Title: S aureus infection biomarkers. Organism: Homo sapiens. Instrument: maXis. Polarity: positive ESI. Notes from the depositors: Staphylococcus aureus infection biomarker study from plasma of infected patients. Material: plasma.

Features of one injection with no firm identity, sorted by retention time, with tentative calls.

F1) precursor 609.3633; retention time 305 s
strong (>30%): 299.1402 [C22H19O+] 301.1546 313.1544 397.3083 [C27H41O2+] 398.3113 415.3209 [C27H43O3+] 596.2746
medium (5-30%): 141.0170 [C6H5O4+] 177.1282 225.1031 267.1082 296.1282 379.3018 [C20H43O6+] 414.2993 416.3245 433.3316 [C27H45O4+] 564.2369 607.3588
Best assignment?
Likely formula C33H52O10 ([M+H]+, ion C33H53O10+). Likely class: Steroids and steroid derivatives. A better scan would help confirm this.

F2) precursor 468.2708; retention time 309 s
strong (>30%): 278.2502 296.2589 [C18H34NO2+]
medium (5-30%): 109.1020 136.1149 155.0071 159.1161 [C12H15+] 161.1238 166.1279 227.1514 235.2056 [C16H27O+] 250.2534 [C17H32N+] 279.2529 296.2045 [C13H30NO6+] 297.2531 314.2665 [C18H36NO3+] 407.2177 [C21H36KO5+ loss of C2H7NO] 450.2649 468.2647 [C23H43KNO6+ (precursor)]
Annotation?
Likely the lipid CAR 16:1;O2 (C23H43NO6, [M+K]+). Another ion of the same compound would help confirm this.

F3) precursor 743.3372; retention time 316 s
strong (>30%): 281.1270 [C17H17N2O2+] 297.1240 [C20H15N3+•] 313.1537 [C18H21N2O3+] 573.2589 583.2527 [C33H35N4O6+] 584.2598
medium (5-30%): 227.1136 [C9H15N4O3+] 269.1263 [C16H17N2O2+] 287.1225 298.1296 299.1447 314.1577 323.1428 493.2424 574.2603 585.2642 591.2723 603.2668 [C34H39N2O8+]
Which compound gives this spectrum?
Tentative composition C39H47N6O9+.
Candidates for C39H46N6O9 [M+H]+, with the chance of each: COc1cc(-c2cn(C)c(=O)c3c2CCN(C(=O)CCCOCCNc2ccc4c(c2)C(=O)N(C2CCC(=O)NC2=O)C4=O)C3)cc(OC)c1CN(C)C (0.14); COc1cc(-c2cn(C)c(=O)c3c2CCN(C(=O)NCCCCCOc2cccc4c2C(=O)N(C2CCC(=O)NC2=O)C4=O)C3)cc(OC)c1CN(C)C (0.06); COc1cc(-c2cn(C)c(=O)c3c2CCN(C(=O)NCCCCCOc2ccc4c(c2)C(=O)N(C2CCC(=O)NC2=O)C4=O)C3)cc(OC)c1CN(C)C (0.04); something else (0.76)

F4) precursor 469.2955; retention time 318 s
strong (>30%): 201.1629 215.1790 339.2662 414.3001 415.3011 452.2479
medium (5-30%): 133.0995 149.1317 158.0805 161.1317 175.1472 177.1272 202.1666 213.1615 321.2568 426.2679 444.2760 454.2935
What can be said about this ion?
Low-mass fragments fit 161.1317 C12H17+, 149.1317 C11H17+. Formula: undetermined. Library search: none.

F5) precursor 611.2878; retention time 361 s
strong (>30%): 297.1228 [C17H17N2O3+] 325.1526 [C19H21N2O3+] 611.2836 [C35H39N4O6+ (precursor)]
medium (5-30%): 253.1333 [C16H17N2O+] 298.1311 [C20H16N3+] 299.1346 [C12H19N4O5+] 313.1515 [C18H21N2O3+] 326.1552 327.1637 [C14H23N4O5+] 328.1730 [C16H26NO6+]
weak (<5%): 239.1102 271.1092 279.1154 [C22H15+] 287.1461 301.1552 478.2212 [C28H32NO6+] 523.2383 568.2912
What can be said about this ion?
Tentative composition C35H39N4O6+.
Candidates for C35H38N4O6 [M+H]+, with the chance of each: C=CC1=C(C)C(C=c2[nH]c(=Cc3[nH]c(C=C4NC(=O)C(C)=C4C=C)c(C)c3CCC(=O)OCC)c(CCC(=O)O)c2C)=NC1=O (in silico) (0.07); C=CC1=C(C)C(O)=NC1=Cc1[nH]c(C=C2N=C(C=C3N=C(O)C(C=C)=C3C)C(C)=C2CCC(=O)OC)c(CCC(=O)OC)c1C (0.06); C=CC1=C(C)C(=Cc2[nH]c(C=c3[nH]c(=CC4=NC(=O)C(C)=C4C=C)c(C)c3CCC(=O)O)c(CCC(=O)OCC)c2C)NC1=O (in silico) (0.03); something else (0.84)

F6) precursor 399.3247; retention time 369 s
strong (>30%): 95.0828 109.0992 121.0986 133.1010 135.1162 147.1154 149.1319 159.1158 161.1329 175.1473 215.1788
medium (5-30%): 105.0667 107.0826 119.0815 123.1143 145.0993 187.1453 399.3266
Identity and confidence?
Tentative composition C27H43O2+. A better scan would help confirm this.

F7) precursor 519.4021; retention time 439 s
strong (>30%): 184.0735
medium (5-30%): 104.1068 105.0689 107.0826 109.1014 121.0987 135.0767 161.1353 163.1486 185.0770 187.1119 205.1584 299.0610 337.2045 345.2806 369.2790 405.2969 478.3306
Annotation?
Low-mass fragments fit 109.1014 C8H13+, 105.0689 C8H9+, 104.1068 C5H14NO+. Possible markers: 104.1068 (choline). Formula: undetermined. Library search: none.

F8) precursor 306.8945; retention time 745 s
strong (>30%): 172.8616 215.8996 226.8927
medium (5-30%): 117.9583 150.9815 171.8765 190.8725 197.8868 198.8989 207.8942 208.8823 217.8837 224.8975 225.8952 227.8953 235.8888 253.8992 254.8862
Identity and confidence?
Reads as inorganic or metal-containing ion. A better scan would help confirm this.
